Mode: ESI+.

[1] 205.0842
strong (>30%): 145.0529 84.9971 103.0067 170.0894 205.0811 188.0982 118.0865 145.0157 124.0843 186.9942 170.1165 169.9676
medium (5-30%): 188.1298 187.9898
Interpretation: Tentative composition C12H13O3+. This spectrum alone may not be enough to confirm it. Much of the strong signal is not assigned to this ion. Retention 18.3 min.

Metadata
Sample metadata: run type: pooled QC
Study: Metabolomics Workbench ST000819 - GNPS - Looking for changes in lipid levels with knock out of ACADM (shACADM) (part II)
